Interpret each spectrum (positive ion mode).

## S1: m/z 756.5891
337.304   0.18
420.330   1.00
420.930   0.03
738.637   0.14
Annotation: Best ion formula, uncertain: C43H83NO7P+. A better scan would help confirm this. Observed at 23.3 min.

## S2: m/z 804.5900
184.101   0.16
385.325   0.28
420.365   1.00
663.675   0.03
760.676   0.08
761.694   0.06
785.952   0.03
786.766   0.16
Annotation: The ion is C47H83NO7P+. Class: Glycerophospholipids. A better scan would help confirm this. Observed at 22.9 min.
Peak formulas, by exact mass: 420.365 = C30H46N+

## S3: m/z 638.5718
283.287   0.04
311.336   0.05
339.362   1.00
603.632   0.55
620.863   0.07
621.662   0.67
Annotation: Likely inorganic or metal-containing ion. Observed at 23.4 min.

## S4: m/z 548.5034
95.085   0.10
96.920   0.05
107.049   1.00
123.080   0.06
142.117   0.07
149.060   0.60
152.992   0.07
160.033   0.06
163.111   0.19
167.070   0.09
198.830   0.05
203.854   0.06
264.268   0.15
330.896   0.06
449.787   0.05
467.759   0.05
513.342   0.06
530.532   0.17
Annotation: [M+NH4]+ of C35H62O3; probably Irganox 1076, CCCCCCCCCCCCCCCCCCOC(=O)CCc1cc(C(C)(C)C)c(O)c(C(C)(C)C)c1 or a near isomer. Class: Fatty Acyls. Observed at 23.5 min.
Peak formulas, by exact mass: 95.085 = C7H11+; 107.049 = C7H7O+; 123.080 = C8H11O+; 149.060 = C9H9O2+; 163.111 = C11H15O+; 167.070 = C9H11O3+; 264.268 = C18H34N+
Structure candidates for C35H62O3 [M+NH4]+, most likely first: 0.38 Irganox 1076, CCCCCCCCCCCCCCCCCCOC(=O)CCc1cc(C(C)(C)C)c(O)c(C(C)(C)C)c1; 0.13 docosyl 3-(3-tert-butyl-4-hydroxyphenyl)propanoate, CCCCCCCCCCCCCCCCCCCCCCOC(=O)CCc1ccc(O)c(C(C)(C)C)c1; 0.07 hexacosyl 3-(4-hydroxyphenyl)propanoate, CCCCCCCCCCCCCCCCCCCCCCCCCCOC(=O)CCc1ccc(O)cc1; 0.04 CCCCCCCCCCCCCCC(CCC)OC(=O)CCc1cc(C(C)(C)C)c(O)c(C(C)(C)C)c1; 0.04 CCCCCCCCCCCC(CCCCCC)OC(=O)CCc1cc(C(C)(C)C)c(O)c(C(C)(C)C)c1; 0.34 none of these

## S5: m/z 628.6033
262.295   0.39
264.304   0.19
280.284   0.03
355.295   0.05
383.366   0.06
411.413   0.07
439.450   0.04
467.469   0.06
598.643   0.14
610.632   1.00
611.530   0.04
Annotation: Likely inorganic or metal-containing ion. Observed at 23.7 min.

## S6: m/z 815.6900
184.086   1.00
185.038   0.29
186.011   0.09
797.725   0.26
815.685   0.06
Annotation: A weak lead: SM 42:2;O2, C47H93N2O6P, [M+H]+. What was isolated is the M+2 isotope of that ion. Observed at 23.4 min.

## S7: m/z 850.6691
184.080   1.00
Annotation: Best ion formula, uncertain: C50H93NO7P+. A better scan would help confirm this. Observed at 22.9 min.

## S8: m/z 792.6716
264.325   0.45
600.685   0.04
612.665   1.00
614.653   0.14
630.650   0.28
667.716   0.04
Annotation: The ion is C48H90NO7+. A better scan would help confirm this. Observed at 23.5 min.

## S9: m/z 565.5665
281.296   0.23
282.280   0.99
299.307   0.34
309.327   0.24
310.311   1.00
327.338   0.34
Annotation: [M+H]+ of C36H72N2O2; probably N-[2-(hexadecanoylamino)ethyl]octadecanamide, CCCCCCCCCCCCCCCCCC(=O)NCCNC(=O)CCCCCCCCCCCCCCC or a near isomer. Class: Fatty Acyls. Observed at 22.8 min.
Peak formulas, by exact mass: 281.296 = C18H37N2+; 282.280 = C18H36NO+; 299.307 = C18H39N2O+; 309.327 = C20H41N2+; 310.311 = C20H40NO+; 327.338 = C20H43N2O+
Structure candidates for C36H72N2O2 [M+H]+, most likely first: 0.73 N-[2-(hexadecanoylamino)ethyl]octadecanamide, CCCCCCCCCCCCCCCCCC(=O)NCCNC(=O)CCCCCCCCCCCCCCC; 0.27 none of these

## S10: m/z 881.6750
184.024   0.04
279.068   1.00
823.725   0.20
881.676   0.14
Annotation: Ion C50H94N2O8P+, likely [M+NH4]+ of C50H90NO8P; structure open. A better scan would help confirm this. Observed at 23.8 min.

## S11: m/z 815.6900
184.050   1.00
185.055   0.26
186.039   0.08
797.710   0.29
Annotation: A weak lead: SM 42:2;O2, C47H93N2O6P, [M+H]+. What was isolated is the M+2 isotope of that ion. Observed at 23.2 min.

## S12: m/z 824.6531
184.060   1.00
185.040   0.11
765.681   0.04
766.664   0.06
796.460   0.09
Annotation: A weak lead: PC O-40:4, C48H90NO7P, [M+H]+. A better scan would help confirm this. Observed at 22.9 min.
Peak formulas, by exact mass: 184.060 = C8H10NO4+

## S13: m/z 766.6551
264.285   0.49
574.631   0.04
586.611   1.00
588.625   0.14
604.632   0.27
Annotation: The ion is C46H88NO7+. A better scan would help confirm this. Observed at 23.5 min.

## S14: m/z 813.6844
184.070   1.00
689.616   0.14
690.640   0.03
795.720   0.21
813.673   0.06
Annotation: Best ion formula, uncertain: C47H94N2O6P+. A better scan would help confirm this. Observed at 22.9 min.

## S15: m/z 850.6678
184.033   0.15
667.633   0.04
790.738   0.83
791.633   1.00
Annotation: Best ion formula, uncertain: C50H93NO7P+. A better scan would help confirm this. Observed at 23.9 min.
Peak formulas, by exact mass: 791.633 = C48H88O6P+ (C2H5NO lost)

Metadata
Acquired on: LTQ Velos ETD
Method: LC-MS/MS lipidomics, positive mode
Run type: pooled QC
Dataset: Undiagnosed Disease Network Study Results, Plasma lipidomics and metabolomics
